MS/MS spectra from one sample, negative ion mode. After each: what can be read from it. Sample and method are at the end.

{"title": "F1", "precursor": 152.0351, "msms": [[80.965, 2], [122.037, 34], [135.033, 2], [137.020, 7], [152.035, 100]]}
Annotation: Likely formula C7H7NO3 ([M-H]-, ion C7H6NO3-). RT 97 s. CE 40.

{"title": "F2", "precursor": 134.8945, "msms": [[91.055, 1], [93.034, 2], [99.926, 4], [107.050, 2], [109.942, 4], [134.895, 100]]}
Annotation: Not annotated. RT 93 s. CE 40.

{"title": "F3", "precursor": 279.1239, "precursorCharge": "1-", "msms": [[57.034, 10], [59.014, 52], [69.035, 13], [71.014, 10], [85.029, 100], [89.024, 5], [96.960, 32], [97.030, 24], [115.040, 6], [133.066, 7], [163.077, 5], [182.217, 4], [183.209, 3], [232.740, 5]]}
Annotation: Not annotated. RT 99 s. CE 40.

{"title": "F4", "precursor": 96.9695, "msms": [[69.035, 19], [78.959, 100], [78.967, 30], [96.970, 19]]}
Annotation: Losses from the precursor: H2O to 78.959. The spectrum may be mixed. RT 97 s. CE 40.

{"title": "F5", "precursor": 171.1390, "msms": [[57.034, 1, "C3H5O-"], [59.013, 3, "C2H3O2-"], [71.050, 1, "C4H7O-"], [73.029, 1, "C3H5O2- (C7H14 lost)"], [83.050, 1, "C5H7O- (C5H12O lost)"], [96.960, 12], [98.949, 1], [99.081, 1, "C6H11O- (C4H8O lost)"], [109.066, 1, "C7H9O- (C3H10O lost)"], [109.116, 1], [111.081, 2, "C7H11O- (C3H8O lost)"], [125.097, 2, "C8H13O- (C2H6O lost)"], [127.076, 8, "C7H11O2- (C3H8 lost)"], [127.113, 6, "C8H15O- (C2H4O lost)"], [153.092, 3], [171.139, 100, "C10H19O2- (precursor)"]]}
Annotation: Likely formula C10H20O2 ([M-H]-, ion C10H19O2-). RT 97 s. CE 40.

{"title": "F6", "precursor": 344.2805, "msms": [[60.993, 100, "CHO3-"], [78.959, 21], [98.944, 18], [99.008, 50, "C4H3O3-"], [226.181, 28, "C13H24NO2-"], [282.279, 31, "C18H36NO- (CH2O3 lost)"]]}
Annotation: Tentative composition C19H38NO4-. RT 99 s. CE 40.

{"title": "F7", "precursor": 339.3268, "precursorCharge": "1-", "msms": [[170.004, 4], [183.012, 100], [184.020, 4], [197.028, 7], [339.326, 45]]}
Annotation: Tentative composition C22H43O2-. The spectrum may be mixed. RT 94 s. CE 40.

{"title": "F8", "precursor": 129.0920, "msms": [[57.034, 1, "C3H5O- (C4H8O lost)"], [83.050, 2, "C5H7O- (C2H6O lost)"], [85.029, 3, "C4H5O2- (C3H8 lost)"], [92.861, 2], [111.046, 2], [129.092, 100, "C7H13O2- (precursor)"]]}
Annotation: Likely formula C7H14O2 ([M-H]-, ion C7H13O2-). RT 96 s. CE 40.
Chance of each structure for C7H14O2 [M-H]-: 3-butyl-3-methyldioxetane, CCCCC1(C)COO1 10% | other 90%

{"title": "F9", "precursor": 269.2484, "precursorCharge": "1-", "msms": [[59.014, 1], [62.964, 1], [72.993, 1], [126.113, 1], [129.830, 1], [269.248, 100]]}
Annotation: Tentative composition C17H33O2-. RT 97 s. CE 40.

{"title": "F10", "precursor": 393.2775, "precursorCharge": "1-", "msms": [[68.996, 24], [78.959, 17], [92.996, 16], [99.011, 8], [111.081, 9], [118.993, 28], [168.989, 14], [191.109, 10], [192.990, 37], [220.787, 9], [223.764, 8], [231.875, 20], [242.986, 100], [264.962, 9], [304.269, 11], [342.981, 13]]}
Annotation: Tentative composition C20H42O5P-. Another ion of the same compound would help confirm this. RT 96 s. CE 40.

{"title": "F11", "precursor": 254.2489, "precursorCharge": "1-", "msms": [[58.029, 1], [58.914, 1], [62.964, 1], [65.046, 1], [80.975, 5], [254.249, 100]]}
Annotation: Tentative composition C16H32NO-. This scan alone may not settle the call. RT 96 s. CE 40.

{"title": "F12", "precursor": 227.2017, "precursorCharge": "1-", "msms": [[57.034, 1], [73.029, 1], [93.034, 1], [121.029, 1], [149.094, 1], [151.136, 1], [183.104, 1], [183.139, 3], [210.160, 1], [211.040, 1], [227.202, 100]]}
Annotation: Likely formula C14H28O2 ([M-H]-, ion C14H27O2-). RT 98 s. CE 40.

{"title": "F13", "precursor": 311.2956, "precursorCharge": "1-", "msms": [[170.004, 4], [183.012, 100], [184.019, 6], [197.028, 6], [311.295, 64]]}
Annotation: Tentative composition C20H39O2-. The spectrum may be mixed. RT 97 s. CE 40.

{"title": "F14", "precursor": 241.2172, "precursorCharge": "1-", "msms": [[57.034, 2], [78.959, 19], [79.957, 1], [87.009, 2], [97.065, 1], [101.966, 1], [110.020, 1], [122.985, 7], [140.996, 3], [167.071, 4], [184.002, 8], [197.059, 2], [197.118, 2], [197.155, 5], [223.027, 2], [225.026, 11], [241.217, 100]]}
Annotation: Likely formula C15H30O2 ([M-H]-, ion C15H29O2-). RT 95 s. CE 40.

{"title": "F15", "precursor": 270.2075, "precursorCharge": "1-", "msms": [[88.040, 100, "C3H6NO2-"], [226.218, 5, "C14H28NO- (CO2 lost)"], [270.209, 39, "C15H28NO3- (precursor)"]]}
Annotation: [M-H]- of C15H29NO3; probably N-Dodecanoyl-N-methylglycine, CCCCCCCCCCCC(=O)N(C)CC(=O)O or a near isomer. Class: Carboxylic acids and derivatives. RT 98 s. CE 40.
Chance of each structure for C15H29NO3 [M-H]-: N-Dodecanoyl-N-methylglycine, CCCCCCCCCCCC(=O)N(C)CC(=O)O 80% | 2-(dodecanoylamino)propanoic acid, CCCCCCCCCCCC(=O)NC(C)C(=O)O 6% | other 14%

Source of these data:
Instrument: Thermo Q Exactive HF-X Orbitrap
Run details: method: data-dependent MS/MS, negative mode; run type: pooled QC; chromatography: HILIC; SeQuant ZIC- pHILIC (150 x 2.1mm,5um); material: Brain
Title: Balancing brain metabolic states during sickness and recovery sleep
